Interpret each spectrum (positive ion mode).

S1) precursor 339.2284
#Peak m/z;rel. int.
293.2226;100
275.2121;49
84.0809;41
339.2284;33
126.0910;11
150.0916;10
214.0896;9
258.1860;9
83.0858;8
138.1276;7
Main product ions: 293.2226 C17H29N2O2+, 275.2121 C17H27N2O+, 84.0809 C5H10N+. Likely formula C18H30N2O4 ([M+H]+, ion C18H31N2O4+). It comes off at 226 s.

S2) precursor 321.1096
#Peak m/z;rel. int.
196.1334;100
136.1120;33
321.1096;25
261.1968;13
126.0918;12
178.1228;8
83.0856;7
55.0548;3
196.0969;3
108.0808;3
Composition C18H18NaO4+; not identified further. Another ion of the same compound would help confirm this. Much of the strong signal is not assigned to this ion. It comes off at 226 s.

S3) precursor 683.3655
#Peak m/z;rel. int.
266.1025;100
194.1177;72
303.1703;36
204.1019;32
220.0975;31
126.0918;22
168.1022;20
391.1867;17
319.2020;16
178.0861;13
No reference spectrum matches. No confident formula. Low-mass fragments fit 168.1022 C9H14NO2+, 126.0918 C7H12NO+. It comes off at 229 s.

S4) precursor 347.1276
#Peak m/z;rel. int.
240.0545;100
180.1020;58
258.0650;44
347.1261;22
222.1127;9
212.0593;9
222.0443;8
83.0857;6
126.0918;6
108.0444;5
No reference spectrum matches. No confident formula. Low-mass fragments fit 126.0918 C7H12NO+, 108.0444 C6H6NO+, 83.0857 C6H11+. It comes off at 229 s.

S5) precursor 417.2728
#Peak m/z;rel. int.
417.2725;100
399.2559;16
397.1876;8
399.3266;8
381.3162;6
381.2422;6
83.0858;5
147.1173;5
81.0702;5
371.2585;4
Composition C22H38N2NaO4+; not identified further. Another ion of the same compound would help confirm this. It comes off at 232 s.

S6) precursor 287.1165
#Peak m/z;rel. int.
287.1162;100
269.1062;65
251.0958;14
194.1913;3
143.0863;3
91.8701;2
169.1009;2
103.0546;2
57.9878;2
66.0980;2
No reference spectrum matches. No confident formula. Precursor loses H2O to 269.1062, 2 H2O to 251.0958. It comes off at 234 s.

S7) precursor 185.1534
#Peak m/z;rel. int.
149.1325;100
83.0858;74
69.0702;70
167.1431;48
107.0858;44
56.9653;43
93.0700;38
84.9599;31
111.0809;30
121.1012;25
Fragments: 149.1325 C11H17+, 83.0858 C6H11+, 69.0702 C5H9+. [M+H]+ of C11H20O2; probably delta-Undecalactone, CCCCCCC1CCCC(=O)O1 or a near isomer. It comes off at 235 s.
Candidates, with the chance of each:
- 0.15 delta-Undecalactone, CCCCCCC1CCCC(=O)O1 as [M+H]+
- 0.06 11-hydroxyundecanoic acid, O=C(O)CCCCCCCCCCO as [M+H-H2O]+
- 0.04 CCCCCCC1(C)CCC(=O)O1 as [M+H]+
- 0.75 none of these

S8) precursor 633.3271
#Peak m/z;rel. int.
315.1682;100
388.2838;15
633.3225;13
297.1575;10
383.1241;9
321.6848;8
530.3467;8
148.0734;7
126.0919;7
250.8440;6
Ion formula probably C33H46N4NaO7+. Another ion of the same compound would help confirm this. It comes off at 235 s.

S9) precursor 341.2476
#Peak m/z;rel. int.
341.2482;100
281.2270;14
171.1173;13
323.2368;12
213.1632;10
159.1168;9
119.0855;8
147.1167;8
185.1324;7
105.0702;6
Assigned ions: 281.2270 C21H29+, 171.1173 C13H15+. Likely formula C23H36O4 ([M+H-2H2O]+, ion C23H33O2+). Likely class: Steroids and steroid derivatives. It comes off at 239 s.
Candidates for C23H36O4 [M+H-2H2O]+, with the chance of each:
- 0.08 CC(CC(=O)O)C1CCC2C3C=CC4CC(O)CCC4(C)C3CC(O)C12C
- 0.03 CC(CC(=O)O)C1C=CC2C3C(O)CC4CC(O)CCC4(C)C3CCC12C (in silico)
- 0.89 none of these

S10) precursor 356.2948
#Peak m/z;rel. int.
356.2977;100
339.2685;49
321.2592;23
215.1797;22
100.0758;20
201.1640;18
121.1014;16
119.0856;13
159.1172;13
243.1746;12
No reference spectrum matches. No confident formula. Precursor loses NH3 to 339.2685. Low-mass fragments fit 159.1172 C12H15+, 121.1014 C9H13+, 119.0856 C9H11+, 100.0758 C5H10NO+. It comes off at 251 s.

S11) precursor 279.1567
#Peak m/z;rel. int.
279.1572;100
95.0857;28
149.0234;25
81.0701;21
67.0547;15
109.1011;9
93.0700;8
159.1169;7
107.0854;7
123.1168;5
Peaks explained: 109.1011 C8H13+, 95.0857 C7H11+, 81.0701 C6H9+, 67.0547 C5H7+. Ion formula probably C14H24NaO4+. It comes off at 253 s.

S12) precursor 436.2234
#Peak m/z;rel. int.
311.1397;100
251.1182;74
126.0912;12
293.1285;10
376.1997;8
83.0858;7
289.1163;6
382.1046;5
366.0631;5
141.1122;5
Main product ions: 311.1397 C18H19N2O3+, 293.1285 C18H17N2O2+, 251.1182 C16H15N2O+, 126.0912 C7H12NO+. Ion formula probably C25H30N3O4+. It comes off at 255 s.

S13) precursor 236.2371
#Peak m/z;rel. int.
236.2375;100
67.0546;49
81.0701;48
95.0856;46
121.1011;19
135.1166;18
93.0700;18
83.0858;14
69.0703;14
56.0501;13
Fragment formulas: 135.1166 C10H15+, 121.1011 C9H13+, 95.0856 C7H11+, 93.0700 C7H9+, 81.0701 C6H9+, 67.0546 C5H7+. Likely formula C16H29N ([M+H]+, ion C16H30N+). It comes off at 264 s.
Candidates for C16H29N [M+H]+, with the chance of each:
- 0.12 CCCCC=CC=CC=CCCCCCCN (in silico)
- 0.88 none of these

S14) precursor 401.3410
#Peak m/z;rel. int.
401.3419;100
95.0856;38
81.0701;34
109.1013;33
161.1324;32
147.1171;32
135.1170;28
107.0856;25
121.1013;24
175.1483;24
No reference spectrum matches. No confident formula. Low-mass fragments fit 161.1324 C12H17+, 147.1171 C11H15+, 109.1013 C8H13+, 95.0856 C7H11+, 81.0701 C6H9+. It comes off at 265 s.

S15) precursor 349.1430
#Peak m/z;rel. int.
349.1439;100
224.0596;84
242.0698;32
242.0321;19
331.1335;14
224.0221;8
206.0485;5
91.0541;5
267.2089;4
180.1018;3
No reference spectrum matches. No confident formula. Precursor loses H2O to 331.1335. Low-mass fragments fit 91.0541 C7H7+. It comes off at 265 s.

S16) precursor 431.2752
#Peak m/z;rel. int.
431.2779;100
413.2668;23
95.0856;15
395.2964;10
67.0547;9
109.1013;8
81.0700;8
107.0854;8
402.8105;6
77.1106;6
Tentatively cholic acid, CC(CCC(=O)O)C1CCC2C3C(O)CC4CC(O)CCC4(C)C3CC(O)C12C or a related isomer (C24H40O5, [M+Na]+). This scan alone may not settle the call. It comes off at 266 s.
Candidates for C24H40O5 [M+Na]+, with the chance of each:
- 0.06 cholic acid, CC(CCC(=O)O)C1CCC2C3C(O)CC4CC(O)CCC4(C)C3CC(O)C12C
- 0.06 3alpha,12alpha,16alpha-Trihydroxy-5beta-cholan-24-oic Acid, CC(CCC(=O)O)C1C(O)CC2C3CCC4CC(O)CCC4(C)C3CC(O)C21C
- 0.05 3alpha,11beta,12beta-Trihydroxy-5beta-cholan-24-oic Acid, CC(CCC(=O)O)C1CCC2C3CCC4CC(O)CCC4(C)C3C(O)C(O)C12C
- 0.03 avicholic acid, CC(CCC(=O)O)C1C(O)CC2C3C(O)CC4CC(O)CCC4(C)C3CCC21C
- 0.03 6a,12a-Dihydroxylithocholic acid, CC(CCC(=O)O)C1CCC2C3CC(O)C4CC(O)CCC4(C)C3CC(O)C12C
- 0.77 none of these

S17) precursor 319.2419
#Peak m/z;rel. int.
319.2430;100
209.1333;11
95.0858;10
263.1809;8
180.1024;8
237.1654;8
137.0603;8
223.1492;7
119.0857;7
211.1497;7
Ion formula probably C24H31+. Another ion of the same compound would help confirm this. It comes off at 271 s.

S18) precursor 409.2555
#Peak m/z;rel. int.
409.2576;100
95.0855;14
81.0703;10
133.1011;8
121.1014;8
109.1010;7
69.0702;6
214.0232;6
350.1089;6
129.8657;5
Ion formula probably C21H38NaO6+. Another ion of the same compound would help confirm this. It comes off at 273 s.

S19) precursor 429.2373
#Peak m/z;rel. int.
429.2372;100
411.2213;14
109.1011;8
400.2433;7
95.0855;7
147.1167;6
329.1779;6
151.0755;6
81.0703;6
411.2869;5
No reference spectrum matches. No confident formula. Low-mass fragments fit 151.0755 C9H11O2+, 147.1167 C11H15+, 109.1011 C8H13+, 95.0855 C7H11+, 81.0703 C6H9+. It comes off at 278 s.

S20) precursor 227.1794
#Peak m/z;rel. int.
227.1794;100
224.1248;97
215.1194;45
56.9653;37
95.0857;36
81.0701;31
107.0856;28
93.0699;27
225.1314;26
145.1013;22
Main product ions: 95.0857 C7H11+, 81.0701 C6H9+. Ion formula probably C17H23+. It comes off at 279 s.

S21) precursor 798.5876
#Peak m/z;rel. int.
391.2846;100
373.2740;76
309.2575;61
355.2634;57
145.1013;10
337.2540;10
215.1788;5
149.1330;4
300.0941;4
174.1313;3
[2M+NH4]+ of C24H38O4; probably 12-Ketolithocholic acid, CC(CCC(=O)O)C1CCC2C3CCC4CC(O)CCC4(C)C3CC(=O)C12C or a near isomer. Likely class: Steroids and steroid derivatives. Another ion of the same compound would help confirm this. It comes off at 279 s.

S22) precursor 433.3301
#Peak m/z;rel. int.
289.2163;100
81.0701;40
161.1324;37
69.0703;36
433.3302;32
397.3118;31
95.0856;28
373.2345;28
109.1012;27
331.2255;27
Fragment formulas: 289.2163 C19H29O2+, 161.1324 C12H17+, 81.0701 C6H9+. Tentatively Rockogenin, CC1CCC2(OC1)OC1CC3C4CCC5CC(O)CCC5(C)C4CC(O)C3(C)C1C2C or a related isomer (C27H44O4, [M+H]+). It comes off at 286 s.
Candidates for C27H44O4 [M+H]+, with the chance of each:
- 0.20 Gitogenin, CC1CCC2(OC1)OC1CC3C4CCC5CC(O)C(O)CC5(C)C4CCC3(C)C1C2C
- 0.05 Rockogenin, CC1CCC2(OC1)OC1CC3C4CCC5CC(O)CCC5(C)C4CC(O)C3(C)C1C2C
- 0.04 Chlorogenin, CC1CCC2(OC1)OC1CC3C4CC(O)C5CC(O)CCC5(C)C4CCC3(C)C1C2C
- 0.04 5beta-spirostan-1beta,3alpha-diol, CC1CCC2(OC1)OC1CC3C4CCC5CC(O)CC(O)C5(C)C4CCC3(C)C1C2C
- 0.67 none of these

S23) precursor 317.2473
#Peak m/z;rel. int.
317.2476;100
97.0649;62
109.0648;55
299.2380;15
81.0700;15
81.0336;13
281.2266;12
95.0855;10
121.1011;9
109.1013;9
Fragment formulas: 299.2380 C21H31O+, 109.0648 C7H9O+, 97.0649 C6H9O+, 81.0700 C6H9+. Tentatively 20-hydroxypregn-4-en-3-one, CC(O)C1CCC2C3CCC4=CC(=O)CCC4(C)C3CCC12C (C21H32O2, [M+H]+). It comes off at 288 s.
Candidates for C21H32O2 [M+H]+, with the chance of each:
- 0.54 20-hydroxypregn-4-en-3-one, CC(O)C1CCC2C3CCC4=CC(=O)CCC4(C)C3CCC12C
- 0.07 Calusterone, CC1CC2=CC(=O)CCC2(C)C2CCC3(C)C(CCC3(C)O)C12
- 0.04 CC1CC2=CC(=O)CCC2(C)C2CCC3(C)C(O)CCC3C12C
- 0.35 none of these

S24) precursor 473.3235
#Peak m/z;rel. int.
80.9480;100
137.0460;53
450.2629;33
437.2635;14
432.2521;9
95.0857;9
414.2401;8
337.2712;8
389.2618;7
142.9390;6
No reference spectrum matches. No confident formula. Low-mass fragments fit 137.0460 C5H5N4O+, 95.0857 C7H11+. It comes off at 290 s.

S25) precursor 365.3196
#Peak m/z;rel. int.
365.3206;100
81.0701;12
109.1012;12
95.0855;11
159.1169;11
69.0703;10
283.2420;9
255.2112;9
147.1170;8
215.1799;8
Fragment formulas: 109.1012 C8H13+, 95.0855 C7H11+, 81.0701 C6H9+. Ion formula probably C27H41+. It comes off at 298 s.

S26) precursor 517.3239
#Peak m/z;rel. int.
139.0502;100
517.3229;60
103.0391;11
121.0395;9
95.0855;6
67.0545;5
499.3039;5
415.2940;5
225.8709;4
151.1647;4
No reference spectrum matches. No confident formula. Low-mass fragments fit 139.0502 C6H7N2O2+, 103.0391 C4H7O3+, 95.0855 C7H11+, 67.0545 C5H7+. It comes off at 302 s.

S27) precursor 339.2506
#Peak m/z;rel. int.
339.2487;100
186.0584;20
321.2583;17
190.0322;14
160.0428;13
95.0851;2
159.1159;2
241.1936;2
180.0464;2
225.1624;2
Composition C18H36NaO4+; not identified further. This scan alone may not settle the call. It comes off at 304 s.

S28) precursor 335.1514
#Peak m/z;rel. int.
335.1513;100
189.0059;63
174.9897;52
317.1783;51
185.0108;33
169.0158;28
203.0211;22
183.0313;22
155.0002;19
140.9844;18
Probably not a sample metabolite as such: nickel adduct ion, NiC16H27N3O+. It comes off at 320 s.

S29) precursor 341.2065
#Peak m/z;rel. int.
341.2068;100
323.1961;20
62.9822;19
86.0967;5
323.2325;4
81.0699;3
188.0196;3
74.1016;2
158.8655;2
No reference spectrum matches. No confident formula. Precursor loses H2O to 323.1961. Low-mass fragments fit 86.0967 C5H12N+, 81.0699 C6H9+. Possible markers: 86.0967 (leucine or isoleucine immonium). It comes off at 321 s.

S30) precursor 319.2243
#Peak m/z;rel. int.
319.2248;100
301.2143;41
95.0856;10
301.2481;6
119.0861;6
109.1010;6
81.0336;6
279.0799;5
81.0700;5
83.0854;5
Assigned ions: 301.2143 C18H30NaO2+, 95.0856 C7H11+. Likely formula C18H32O3 ([M+Na]+, ion C18H32NaO3+). It comes off at 322 s.

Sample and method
Organism or sample type: Homo sapiens
Mass spectrometer: Q Exactive
This injection: material: feces; time: 14 days after diet start; clinical group: rheumatoid arthritis; treatment: Rox diet
Dataset: Pilot Data - Human Rheumatoid arthritis
MassIVE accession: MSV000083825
